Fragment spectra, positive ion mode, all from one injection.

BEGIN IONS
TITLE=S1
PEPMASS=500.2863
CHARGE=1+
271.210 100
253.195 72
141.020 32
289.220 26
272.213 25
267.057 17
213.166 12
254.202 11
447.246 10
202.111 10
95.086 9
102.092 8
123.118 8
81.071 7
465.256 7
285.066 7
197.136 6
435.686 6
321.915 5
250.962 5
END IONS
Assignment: Ion formula C25H42NO9+; adduct and structure open. RT = 3.2 min

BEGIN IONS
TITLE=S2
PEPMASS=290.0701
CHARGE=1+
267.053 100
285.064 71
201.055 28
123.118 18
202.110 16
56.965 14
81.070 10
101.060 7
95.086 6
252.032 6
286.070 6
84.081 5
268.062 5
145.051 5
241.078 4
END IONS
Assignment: Fragments with one fitting formula: 101.060 C5H9O2+, 95.086 C7H11+, 81.070 C6H9+. RT = 3.2 min

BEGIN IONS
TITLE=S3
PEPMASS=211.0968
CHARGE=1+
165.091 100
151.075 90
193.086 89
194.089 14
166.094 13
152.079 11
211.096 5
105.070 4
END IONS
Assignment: [M+H]+ of C11H14O4; a weak lead is 3-(3,5-dimethoxyphenyl)propanoic acid, COc1cc(CCC(=O)O)cc(OC)c1 or something close to it. Estimated probability 0.51. RT = 3.2 min.
Peaks: 105.070 = C8H9+ loss of C3H6O4; 151.075 = C9H11O2+ loss of C2H4O2; 165.091 = C10H13O2+ loss of CH2O2; 193.086 = C11H13O3+ loss of H2O; 211.096 = C11H15O4+ precursor
Chance of each structure for C11H14O4 [M+H]+: 3-(3,5-dimethoxyphenyl)propanoic acid, COc1cc(CCC(=O)O)cc(OC)c1: 0.38; something else: 0.62

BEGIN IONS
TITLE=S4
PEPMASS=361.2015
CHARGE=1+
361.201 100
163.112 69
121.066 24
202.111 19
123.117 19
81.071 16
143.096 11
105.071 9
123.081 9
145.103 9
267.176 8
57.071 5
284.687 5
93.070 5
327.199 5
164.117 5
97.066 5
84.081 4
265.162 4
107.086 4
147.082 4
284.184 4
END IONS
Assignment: [M+H]+ of C21H28O5; best candidate, uncertain: Cortisone, CC12CCC(=O)C=C1CCC1C2C(=O)CC2(C)C1CCC2(O)C(=O)CO. Estimated probability 0.54. RT = 3.2 min.
Peaks: 57.071 = C4H9+; 81.071 = C6H9+; 93.070 = C7H9+; 97.066 = C6H9O+; 107.086 = C8H11+; 123.081 = C8H11O+; 123.117 = C9H15+; 163.112 = C11H15O+ loss of C10H14O4; 361.201 = C21H29O5+ precursor
Chance of each structure for C21H28O5 [M+H]+: Cortisone, CC12CCC(=O)C=C1CCC1C2C(=O)CC2(C)C1CCC2(O)C(=O)CO: 0.54; aldosterone hemiacetal, CC12CCC(=O)C=C1CCC1C2C2CC3(C(O)O2)C(C(=O)CO)CCC13: 0.07; Cinerin ii, CC=CCC1=C(C)C(OC(=O)C2C(C=C(C)C(=O)OC)C2(C)C)CC1=O: 0.04; CC12CCC(=O)C=C1CCC1C2C(=O)CC2(CO)C(C(=O)CO)CCC12 (in silico): 0.03; something else: 0.32

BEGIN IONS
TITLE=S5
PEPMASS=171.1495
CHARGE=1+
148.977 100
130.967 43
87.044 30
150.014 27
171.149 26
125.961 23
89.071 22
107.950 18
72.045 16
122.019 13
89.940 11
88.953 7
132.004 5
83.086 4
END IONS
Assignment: Ion formula probably C9H19N2O+. Some main peaks are unassigned, so the spectrum may be mixed. RT = 3.2 min

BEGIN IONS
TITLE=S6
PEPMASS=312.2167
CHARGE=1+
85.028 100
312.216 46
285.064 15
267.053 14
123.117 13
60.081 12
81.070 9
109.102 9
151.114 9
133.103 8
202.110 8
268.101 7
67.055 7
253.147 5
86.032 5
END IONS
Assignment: Ion formula probably C17H30NO4+. Likely class: Fatty Acyls. Estimated probability 0.69. RT = 3.2 min.
Peaks: 60.081 = C3H10N+; 67.055 = C5H7+; 81.070 = C6H9+; 85.028 = C4H5O2+; 123.117 = C9H15+ loss of C8H15NO4; 312.216 = C17H30NO4+ precursor

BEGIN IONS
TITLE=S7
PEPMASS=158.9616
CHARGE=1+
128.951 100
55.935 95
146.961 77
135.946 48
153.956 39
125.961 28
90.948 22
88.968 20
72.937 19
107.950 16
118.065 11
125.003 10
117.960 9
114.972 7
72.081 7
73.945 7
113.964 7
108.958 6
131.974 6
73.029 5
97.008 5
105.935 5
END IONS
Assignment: Likely inorganic or metal-containing ion. Estimated probability 0.80. RT = 3.2 min

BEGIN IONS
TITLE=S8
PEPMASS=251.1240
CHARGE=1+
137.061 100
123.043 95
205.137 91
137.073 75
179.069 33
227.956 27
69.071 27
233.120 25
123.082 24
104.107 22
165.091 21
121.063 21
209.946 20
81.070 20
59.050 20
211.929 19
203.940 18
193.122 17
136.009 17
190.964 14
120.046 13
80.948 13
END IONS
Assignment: Fragments with one fitting formula: 104.107 C5H14NO+, 81.070 C6H9+, 59.050 C3H7O+. Commonly read as 104.107 (choline), though other structures fit. RT = 3.2 min

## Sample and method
Species: Homo sapiens
Instrument: Q Exactive
Preparation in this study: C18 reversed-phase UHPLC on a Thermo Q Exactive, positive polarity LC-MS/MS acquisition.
Method: C18 RP-UHPLC, positive mode, Q Exactive
Material: blood plasma
Study: ONR HumanStudy
Tags: Sleep
Accession: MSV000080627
